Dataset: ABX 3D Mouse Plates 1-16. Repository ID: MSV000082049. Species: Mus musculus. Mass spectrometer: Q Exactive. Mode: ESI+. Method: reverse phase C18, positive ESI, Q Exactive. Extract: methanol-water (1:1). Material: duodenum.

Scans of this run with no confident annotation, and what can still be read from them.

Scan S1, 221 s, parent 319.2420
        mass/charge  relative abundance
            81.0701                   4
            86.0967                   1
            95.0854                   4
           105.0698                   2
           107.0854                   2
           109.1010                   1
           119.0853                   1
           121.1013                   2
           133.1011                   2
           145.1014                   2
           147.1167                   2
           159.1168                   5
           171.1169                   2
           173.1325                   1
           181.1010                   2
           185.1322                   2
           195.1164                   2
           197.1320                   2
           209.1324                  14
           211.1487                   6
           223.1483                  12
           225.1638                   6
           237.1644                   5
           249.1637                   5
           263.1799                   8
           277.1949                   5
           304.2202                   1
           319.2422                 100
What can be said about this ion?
Tentative composition C24H31+. The call may need more than this one scan. Confidence 0.61.
Peaks:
- 81.0701 C6H9+
- 95.0854 C7H11+
- 105.0698 C8H9+
- 107.0854 C8H11+
- 109.1010 C8H13+
- 119.0853 C9H11+
- 121.1013 C9H13+
- 133.1011 C10H13+
- 145.1014 C11H13+
- 147.1167 C11H15+
- 159.1168 C12H15+
- 171.1169 C13H15+
- 173.1325 C13H17+
- 181.1010 C14H13+
- 185.1322 C14H17+
- 195.1164 C15H15+
- 197.1320 C15H17+
- 209.1324 C16H17+
- 211.1487 C16H19+
- 223.1483 C17H19+
- 225.1638 C17H21+
- 237.1644 C18H21+
- 249.1637 C19H21+
- 263.1799 C20H23+
- 277.1949 C21H25+
- 319.2422 C24H31+ (precursor)

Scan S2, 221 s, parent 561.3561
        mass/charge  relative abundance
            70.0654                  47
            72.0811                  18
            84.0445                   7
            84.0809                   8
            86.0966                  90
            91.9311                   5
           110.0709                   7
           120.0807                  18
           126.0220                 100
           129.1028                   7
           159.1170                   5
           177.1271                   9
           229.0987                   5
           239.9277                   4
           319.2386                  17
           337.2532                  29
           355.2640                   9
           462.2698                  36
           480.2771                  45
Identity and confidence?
Tentative composition C28H53N2O7S+. Confidence 0.68.
Peaks:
- 70.0654 C4H8N+
- 72.0811 C4H10N+
- 84.0445 C4H6NO+
- 84.0809 C5H10N+
- 86.0966 C5H12N+
- 120.0807 C8H10N+
- 126.0220 C2H8NO3S+
- 159.1170 C12H15+
- 177.1271 C12H17O+
- 319.2386 C19H31N2O2+
- 337.2532 C16H37N2O3S+
- 480.2771 C26H42NO5S+
Ranked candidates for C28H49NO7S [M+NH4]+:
- CCC1C(O)C2C3CCC(C(C)CCC(=O)NCCS(=O)(=O)O)C3(C)CC(O)C2C2(C)CCC(O)CC12 (0.10)
- COC1(OC)CCC2(C)C(CC(O)C3C2CCC2(C)C(C(C)CCC(=O)NCCS(=O)(=O)O)CCC32)C1 (in silico) (0.06)
- none of these (0.84)

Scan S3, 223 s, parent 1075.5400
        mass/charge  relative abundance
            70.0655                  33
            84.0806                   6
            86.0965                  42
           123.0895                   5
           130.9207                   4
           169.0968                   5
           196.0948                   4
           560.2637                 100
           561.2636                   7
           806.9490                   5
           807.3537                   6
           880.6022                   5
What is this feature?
Small ions: 86.0965 C5H12N+, 84.0806 C5H10N+, 70.0655 C4H8N+. Often a marker: 86.0965 (leucine or isoleucine immonium), 70.0655 (proline immonium); isomers are possible. No formula scored well. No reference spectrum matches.
